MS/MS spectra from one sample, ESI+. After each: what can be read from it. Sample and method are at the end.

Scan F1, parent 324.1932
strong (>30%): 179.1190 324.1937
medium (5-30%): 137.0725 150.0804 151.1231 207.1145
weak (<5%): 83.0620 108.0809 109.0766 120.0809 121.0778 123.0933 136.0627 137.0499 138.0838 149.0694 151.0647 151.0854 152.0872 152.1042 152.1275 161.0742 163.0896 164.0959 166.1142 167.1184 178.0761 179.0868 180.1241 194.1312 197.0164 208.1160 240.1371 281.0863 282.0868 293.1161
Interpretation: C16H26N3O4+; most likely C16H25N3O4 as [M+H]+. No structure assigned. This scan alone may not settle the call. Confidence 0.83. Retention 181 s.
Fragment ions: 151.1231: C9H15N2+ loss of C7H11NO4 | 167.1184: C9H15N2O+ loss of C7H11NO3 | 179.0868: C14H11+ loss of C2H15N3O4 | 179.1190: C10H15N2O+ loss of C6H11NO3 | 324.1937: C16H26N3O4+ (precursor)

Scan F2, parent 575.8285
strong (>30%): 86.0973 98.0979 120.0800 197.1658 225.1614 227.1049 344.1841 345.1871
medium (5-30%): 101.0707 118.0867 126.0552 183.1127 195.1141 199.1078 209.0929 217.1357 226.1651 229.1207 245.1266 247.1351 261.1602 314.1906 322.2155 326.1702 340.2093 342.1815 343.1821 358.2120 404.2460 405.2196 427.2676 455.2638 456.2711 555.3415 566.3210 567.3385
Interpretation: Low-mass fragments fit 118.0867 C5H12NO2+, 101.0707 C4H9N2O+, 86.0973 C5H12N+. Possible markers: 86.0973 (leucine or isoleucine immonium). Retention 184 s.

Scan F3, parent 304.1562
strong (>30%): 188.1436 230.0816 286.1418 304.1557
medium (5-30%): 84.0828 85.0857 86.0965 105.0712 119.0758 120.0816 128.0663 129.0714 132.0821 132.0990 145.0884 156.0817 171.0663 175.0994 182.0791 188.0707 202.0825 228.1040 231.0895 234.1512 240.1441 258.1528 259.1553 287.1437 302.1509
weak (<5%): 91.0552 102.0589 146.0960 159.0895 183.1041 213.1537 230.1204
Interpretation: C17H22NO4+; most likely C17H21NO4 as [M+H]+. No structure assigned. Confidence 0.81. Retention 186 s.
Fragment ions: 86.0965: C5H12N+ | 91.0552: C7H7+ | 120.0816: C8H10N+ loss of C9H12O4 | 146.0960: C10H12N+ loss of C7H10O4 | 156.0817: C11H10N+ loss of C6H12O4 | 171.0663: C8H11O4+ loss of C9H11N | 188.0707: C11H10NO2+ loss of C6H12O2 | 188.1436: C13H18N+ loss of C4H4O4 | 230.0816: C13H12NO3+ loss of C4H10O | 231.0895: C13H13NO3+• | 259.1553: C16H21NO2+• | 304.1557: C17H22NO4+ (precursor)

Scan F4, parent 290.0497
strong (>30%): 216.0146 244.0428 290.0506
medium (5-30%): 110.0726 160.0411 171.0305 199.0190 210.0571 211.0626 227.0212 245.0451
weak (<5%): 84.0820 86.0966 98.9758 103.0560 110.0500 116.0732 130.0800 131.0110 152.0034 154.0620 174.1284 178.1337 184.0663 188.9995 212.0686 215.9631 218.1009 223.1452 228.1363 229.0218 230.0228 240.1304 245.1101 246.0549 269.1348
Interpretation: Neutral losses: CH2O2 to 244.0428. Low-mass fragments fit 86.0966 C5H12N+. Retention 190 s.

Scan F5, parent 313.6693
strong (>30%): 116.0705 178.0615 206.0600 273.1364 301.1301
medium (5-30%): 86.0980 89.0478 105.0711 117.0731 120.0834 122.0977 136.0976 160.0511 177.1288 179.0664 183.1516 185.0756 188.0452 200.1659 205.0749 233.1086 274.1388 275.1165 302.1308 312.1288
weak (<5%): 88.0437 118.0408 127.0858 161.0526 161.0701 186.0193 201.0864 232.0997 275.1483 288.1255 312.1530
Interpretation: Unknown. Retention 190 s.

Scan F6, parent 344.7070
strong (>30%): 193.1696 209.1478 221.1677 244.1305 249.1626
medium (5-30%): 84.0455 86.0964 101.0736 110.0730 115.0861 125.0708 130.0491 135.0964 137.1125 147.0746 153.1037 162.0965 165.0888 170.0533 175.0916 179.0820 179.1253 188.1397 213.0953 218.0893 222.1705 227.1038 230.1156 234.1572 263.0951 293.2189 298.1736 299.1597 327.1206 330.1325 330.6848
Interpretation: Low-mass fragments fit 115.0861 C5H11N2O+, 86.0964 C5H12N+, 84.0455 C4H6NO+. Possible markers: 86.0964 (leucine or isoleucine immonium), 84.0455 (glutamate or glutamine fragment). Retention 194 s.

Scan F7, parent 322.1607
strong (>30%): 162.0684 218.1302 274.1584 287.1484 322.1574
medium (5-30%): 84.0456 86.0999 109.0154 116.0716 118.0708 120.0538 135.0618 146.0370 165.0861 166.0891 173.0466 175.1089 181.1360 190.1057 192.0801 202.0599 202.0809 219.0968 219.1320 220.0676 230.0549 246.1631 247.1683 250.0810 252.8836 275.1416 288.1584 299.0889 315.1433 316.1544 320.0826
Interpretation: Low-mass fragments fit 116.0716 C5H10NO2+. Retention 198 s.

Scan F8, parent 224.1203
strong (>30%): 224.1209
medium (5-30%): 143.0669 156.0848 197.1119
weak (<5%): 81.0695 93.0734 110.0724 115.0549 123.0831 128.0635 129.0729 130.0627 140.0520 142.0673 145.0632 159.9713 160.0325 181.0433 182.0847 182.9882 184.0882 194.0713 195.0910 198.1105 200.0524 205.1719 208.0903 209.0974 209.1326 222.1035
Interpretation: Low-mass fragments fit 115.0549 C9H7+, 81.0695 C6H9+. Retention 200 s.

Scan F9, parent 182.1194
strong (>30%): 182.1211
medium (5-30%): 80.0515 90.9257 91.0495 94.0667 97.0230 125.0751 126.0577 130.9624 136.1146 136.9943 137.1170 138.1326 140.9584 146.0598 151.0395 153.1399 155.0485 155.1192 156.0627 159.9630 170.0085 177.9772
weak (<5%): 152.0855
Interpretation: Neutral losses: CH2O2 to 136.1146. Retention 203 s.

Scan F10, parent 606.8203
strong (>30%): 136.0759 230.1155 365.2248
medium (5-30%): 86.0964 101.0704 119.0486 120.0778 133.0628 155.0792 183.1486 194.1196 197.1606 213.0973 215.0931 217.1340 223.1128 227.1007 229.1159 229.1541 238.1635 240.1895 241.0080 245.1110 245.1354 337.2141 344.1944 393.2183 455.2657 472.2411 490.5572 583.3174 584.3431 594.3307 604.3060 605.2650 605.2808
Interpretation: Low-mass fragments fit 101.0704 C4H9N2O+, 86.0964 C5H12N+. Possible markers: 86.0964 (leucine or isoleucine immonium). Retention 204 s.

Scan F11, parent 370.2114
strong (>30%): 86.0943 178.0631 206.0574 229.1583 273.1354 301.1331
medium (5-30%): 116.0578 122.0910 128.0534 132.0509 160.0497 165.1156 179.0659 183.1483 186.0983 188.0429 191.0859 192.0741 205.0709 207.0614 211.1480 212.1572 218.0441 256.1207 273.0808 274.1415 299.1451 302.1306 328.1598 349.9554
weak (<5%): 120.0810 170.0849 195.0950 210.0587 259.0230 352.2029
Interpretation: Candidate ion formulas, none certain: C21H28N3O3+ (score 0.12, explains 50%). Retention 205 s.

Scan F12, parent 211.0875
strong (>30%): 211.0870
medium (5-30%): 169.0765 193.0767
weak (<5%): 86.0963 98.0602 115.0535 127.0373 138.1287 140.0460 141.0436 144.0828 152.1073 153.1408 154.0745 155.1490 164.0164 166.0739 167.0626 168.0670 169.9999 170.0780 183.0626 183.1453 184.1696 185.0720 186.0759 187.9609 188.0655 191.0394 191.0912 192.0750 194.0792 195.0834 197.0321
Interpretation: C13H11N2O+; most likely C13H10N2O as [M+H]+. No structure assigned. This scan alone may not settle the call. Confidence 0.87. Retention 205 s.
Fragment ions: 115.0535: C9H7+ loss of C4H4N2O | 169.0765: C11H9N2+ loss of C2H2O | 185.0720: C11H9N2O+ loss of C2H2 | 193.0767: C13H9N2+ loss of H2O | 211.0870: C13H11N2O+ (precursor)
Candidates for C13H10N2O [M+H]+, with the chance of each: 1-acetyl beta carboline, CC(=O)c1nccc2c1[nH]c1ccccc12: 0.38 | 1-(9H-pyrido[3,4-b]indol-3-yl)ethanone, CC(=O)c1cc2c(cn1)[nH]c1ccccc12: 0.03 | not listed: 0.59

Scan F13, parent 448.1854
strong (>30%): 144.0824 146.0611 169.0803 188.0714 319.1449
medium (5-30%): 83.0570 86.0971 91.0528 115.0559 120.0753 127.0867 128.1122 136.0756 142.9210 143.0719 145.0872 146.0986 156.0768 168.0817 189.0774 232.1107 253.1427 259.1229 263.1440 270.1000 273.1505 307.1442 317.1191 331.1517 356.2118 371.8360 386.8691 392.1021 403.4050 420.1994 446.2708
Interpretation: Low-mass fragments fit 86.0971 C5H12N+. Possible markers: 86.0971 (leucine or isoleucine immonium). Retention 209 s.

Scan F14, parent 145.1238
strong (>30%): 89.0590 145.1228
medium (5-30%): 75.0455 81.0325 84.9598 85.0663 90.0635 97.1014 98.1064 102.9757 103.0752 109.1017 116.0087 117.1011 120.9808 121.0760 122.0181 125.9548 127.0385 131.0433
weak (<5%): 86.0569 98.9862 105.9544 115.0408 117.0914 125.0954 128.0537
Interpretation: Neutral losses: 2 H2O to 109.1017. Low-mass fragments fit 117.0914 C6H13O2+, 97.1014 C7H13+. Retention 214 s.

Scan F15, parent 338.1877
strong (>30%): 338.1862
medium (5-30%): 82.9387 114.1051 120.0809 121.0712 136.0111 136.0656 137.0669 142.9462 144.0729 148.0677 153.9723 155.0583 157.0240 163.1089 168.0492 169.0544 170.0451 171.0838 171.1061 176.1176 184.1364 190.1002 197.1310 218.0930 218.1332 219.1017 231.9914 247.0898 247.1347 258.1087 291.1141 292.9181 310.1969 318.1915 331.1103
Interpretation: Tentative composition C20H24N3O2+. This scan alone may not settle the call. Retention 214 s.

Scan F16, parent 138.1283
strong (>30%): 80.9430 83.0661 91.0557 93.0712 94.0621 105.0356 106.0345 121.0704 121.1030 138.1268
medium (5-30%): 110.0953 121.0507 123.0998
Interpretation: Tentative composition C9H16N+. Much of the strong signal is not assigned to this ion. Retention 220 s.

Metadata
Organism: Escherichia coli
Acquired on: maXis 4G
Preparation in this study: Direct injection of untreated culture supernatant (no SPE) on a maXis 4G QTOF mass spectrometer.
This injection: extract: untreated, no SPE; material: culture supernatant; setting: American Gut bloom isolates; method: direct injection, maXis 4G
Study: AMG Bloom Attack untreated supernatant
Tags: bloom, bacteria, cultures
